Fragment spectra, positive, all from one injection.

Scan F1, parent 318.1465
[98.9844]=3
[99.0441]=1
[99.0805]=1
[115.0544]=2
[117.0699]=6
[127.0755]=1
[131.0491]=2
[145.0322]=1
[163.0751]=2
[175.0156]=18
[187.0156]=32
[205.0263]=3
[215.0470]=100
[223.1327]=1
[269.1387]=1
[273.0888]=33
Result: Mass differences fit C2H7N to 273.0888. Candidate ion formulas, none certain: C14H25NO5P+, score 0.80. The first would be C14H24NO5P as [M+H]+. Assuming C14H25NO5P+: assigned ions: 273.0888 C12H18O5P+, 215.0470 C9H12O4P+, 187.0156 C7H8O4P+, 175.0156 C6H8O4P+, 117.0699 C9H9+. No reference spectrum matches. tR 7.5 min.

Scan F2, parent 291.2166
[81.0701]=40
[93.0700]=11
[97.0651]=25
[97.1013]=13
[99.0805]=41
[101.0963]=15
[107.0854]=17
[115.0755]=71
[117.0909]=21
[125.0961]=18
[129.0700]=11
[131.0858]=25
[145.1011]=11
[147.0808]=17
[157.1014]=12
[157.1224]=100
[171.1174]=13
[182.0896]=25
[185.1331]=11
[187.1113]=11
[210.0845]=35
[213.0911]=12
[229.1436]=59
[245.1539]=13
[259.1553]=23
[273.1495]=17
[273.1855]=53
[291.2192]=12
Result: C15H31O5+; most likely C15H30O5 as [M+H]+. No structure assigned. A better scan would help confirm this. tR 7.6 min.
Ranked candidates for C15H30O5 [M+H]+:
- C=CCOCC(C)OCC(C)OCC(C)OCC(C)O: 29%
- C=CCOCC(CC)(CO)COCC(CC)(CO)CO: 21%
- not listed: 50%
Annotated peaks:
- m/z 81.0701 C6H9+
- m/z 93.0700 C7H9+
- m/z 97.0651 C6H9O+
- m/z 97.1013 C7H13+
- m/z 99.0805 C6H11O+
- m/z 101.0963 C6H13O+
- m/z 107.0854 C8H11+
- m/z 115.0755 C6H11O2+
- m/z 117.0909 C6H13O2+
- m/z 125.0961 C8H13O+
- m/z 129.0700 C10H9+
- m/z 131.0858 C10H11+
- m/z 145.1011 C11H13+
- m/z 147.0808 C10H11O+
- m/z 157.1014 C12H13+
- m/z 157.1224 C9H17O2+
- m/z 229.1436 C12H21O4+ (C3H10O lost)
- m/z 291.2192 C15H31O5+ precursor

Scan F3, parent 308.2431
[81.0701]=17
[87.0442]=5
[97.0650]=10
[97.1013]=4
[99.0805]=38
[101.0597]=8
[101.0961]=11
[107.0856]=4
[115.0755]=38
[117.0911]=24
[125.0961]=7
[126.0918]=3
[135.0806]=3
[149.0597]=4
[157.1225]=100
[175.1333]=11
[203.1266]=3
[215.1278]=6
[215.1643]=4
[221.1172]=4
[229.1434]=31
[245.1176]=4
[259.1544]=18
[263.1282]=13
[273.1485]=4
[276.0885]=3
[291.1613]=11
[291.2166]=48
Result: C15H34NO5+; most likely C15H30O5 as [M+NH4]+. No structure assigned. tR 7.6 min.
Annotated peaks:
- m/z 81.0701 C6H9+
- m/z 87.0442 C4H7O2+
- m/z 97.0650 C6H9O+
- m/z 97.1013 C7H13+
- m/z 99.0805 C6H11O+
- m/z 101.0597 C5H9O2+
- m/z 101.0961 C6H13O+
- m/z 115.0755 C6H11O2+
- m/z 117.0911 C6H13O2+
- m/z 125.0961 C8H13O+
- m/z 157.1225 C9H17O2+
- m/z 175.1333 C9H19O3+
- m/z 291.2166 C15H31O5+ (NH3 lost)

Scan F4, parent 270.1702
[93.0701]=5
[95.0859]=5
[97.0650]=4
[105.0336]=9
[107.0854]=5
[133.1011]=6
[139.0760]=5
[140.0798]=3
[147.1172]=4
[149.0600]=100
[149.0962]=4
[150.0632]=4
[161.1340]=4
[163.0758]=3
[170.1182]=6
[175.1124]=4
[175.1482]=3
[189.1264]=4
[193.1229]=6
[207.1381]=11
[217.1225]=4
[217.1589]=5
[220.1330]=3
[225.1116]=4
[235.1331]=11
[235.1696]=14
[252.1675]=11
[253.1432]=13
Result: C14H24NO4+; most likely C14H20O4 as [M+NH4]+. No structure assigned. tR 7.6 min.

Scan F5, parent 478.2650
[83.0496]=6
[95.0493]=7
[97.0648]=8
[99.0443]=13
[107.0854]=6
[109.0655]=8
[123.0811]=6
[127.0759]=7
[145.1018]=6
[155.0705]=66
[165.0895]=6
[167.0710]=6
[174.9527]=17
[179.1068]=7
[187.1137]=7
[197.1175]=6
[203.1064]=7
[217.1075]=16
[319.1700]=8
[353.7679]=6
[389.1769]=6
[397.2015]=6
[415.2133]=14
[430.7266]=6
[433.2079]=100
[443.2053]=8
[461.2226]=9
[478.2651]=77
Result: Mass differences fit C2H7N to 433.2079. Fragments with one fitting formula: 155.0705 C8H11O3+, 145.1018 C11H13+, 127.0759 C7H11O2+, 123.0811 C8H11O+, 107.0854 C8H11+, 99.0443 C5H7O2+, 97.0648 C6H9O+, 95.0493 C6H7O+, 83.0496 C5H7O+. Candidate ion formulas, none certain: C22H40NO10+, score 0.45. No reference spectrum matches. tR 7.6 min.

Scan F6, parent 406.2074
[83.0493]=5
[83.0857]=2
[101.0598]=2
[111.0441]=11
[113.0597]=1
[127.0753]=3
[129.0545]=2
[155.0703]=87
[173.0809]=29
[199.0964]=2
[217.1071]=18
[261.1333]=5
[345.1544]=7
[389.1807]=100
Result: Tentatively 1,4,7,14,17-pentaoxacyclotricosane-8,13,18,23-tetrone, O=C1CCCCC(=O)OCCOC(=O)CCCCC(=O)OCCOCCO1 (C18H28O9, [M+NH4]+). tR 7.6 min.
Ranked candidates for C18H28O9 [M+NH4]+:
- 1,4,7,14,17-pentaoxacyclotricosane-8,13,18,23-tetrone, O=C1CCCCC(=O)OCCOC(=O)CCCCC(=O)OCCOCCO1: 64%
- not listed: 36%
Annotated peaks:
- m/z 83.0493 C5H7O+
- m/z 111.0441 C6H7O2+
- m/z 155.0703 C8H11O3+
- m/z 173.0809 C8H13O4+
- m/z 217.1071 C10H17O5+
- m/z 261.1333 C12H21O6+
- m/z 345.1544 C16H25O8+ (C2H7NO lost)
- m/z 389.1807 C18H29O9+ (NH3 lost)

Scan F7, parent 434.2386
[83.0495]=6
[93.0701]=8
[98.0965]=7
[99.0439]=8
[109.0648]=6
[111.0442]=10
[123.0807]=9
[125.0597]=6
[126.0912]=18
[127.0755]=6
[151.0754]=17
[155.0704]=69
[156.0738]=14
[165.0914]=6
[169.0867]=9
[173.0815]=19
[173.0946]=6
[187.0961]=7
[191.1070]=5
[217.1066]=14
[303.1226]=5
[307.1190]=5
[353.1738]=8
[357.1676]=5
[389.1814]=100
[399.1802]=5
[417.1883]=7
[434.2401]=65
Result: Ion formula probably C20H36NO9+. tR 7.6 min.
Annotated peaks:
- m/z 83.0495 C5H7O+
- m/z 93.0701 C7H9+
- m/z 99.0439 C5H7O2+
- m/z 109.0648 C7H9O+
- m/z 111.0442 C6H7O2+
- m/z 123.0807 C8H11O+
- m/z 125.0597 C7H9O2+
- m/z 127.0755 C7H11O2+
- m/z 151.0754 C9H11O2+
- m/z 155.0704 C8H11O3+
- m/z 165.0914 C10H13O2+
- m/z 169.0867 C9H13O3+
- m/z 173.0815 C8H13O4+
- m/z 187.0961 C9H15O4+
- m/z 191.1070 C12H15O2+
- m/z 217.1066 C10H17O5+
- m/z 303.1226 C17H19O5+
- m/z 389.1814 C18H29O9+ (C2H7N lost)
- m/z 434.2401 C20H36NO9+ precursor

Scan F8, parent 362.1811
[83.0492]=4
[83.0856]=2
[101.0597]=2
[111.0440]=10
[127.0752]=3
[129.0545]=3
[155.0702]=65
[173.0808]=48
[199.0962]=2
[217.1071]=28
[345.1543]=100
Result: Tentatively 1,4,11,14-tetraoxacycloicosane-5,10,15,20-tetrone, O=C1CCCCC(=O)OCCOC(=O)CCCCC(=O)OCCO1 (C16H24O8, [M+NH4]+). Class: Carboxylic acids and derivatives. tR 7.7 min.
Ranked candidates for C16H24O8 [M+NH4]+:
- 1,4,11,14-tetraoxacycloicosane-5,10,15,20-tetrone, O=C1CCCCC(=O)OCCOC(=O)CCCCC(=O)OCCO1: 54%
- 1,6,11,16-tetraoxacycloicosane-2,5,12,15-tetrone, O=C1CCC(=O)OCCCCOC(=O)CCC(=O)OCCCCO1: 3%
- not listed: 43%
Annotated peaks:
- m/z 83.0492 C5H7O+
- m/z 111.0440 C6H7O2+
- m/z 155.0702 C8H11O3+
- m/z 173.0808 C8H13O4+
- m/z 217.1071 C10H17O5+
- m/z 345.1543 C16H25O8+ (NH3 lost)

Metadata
Source given for the study: environmental samples
Instrument: Q Exactive
Study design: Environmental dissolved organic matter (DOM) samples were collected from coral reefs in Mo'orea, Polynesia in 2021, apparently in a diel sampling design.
Material: reef water dissolved organic matter
Setting: coral reef
Title: Moorea2021 Diel PearlJam Recharge
Tags: Coral reefs, DOM
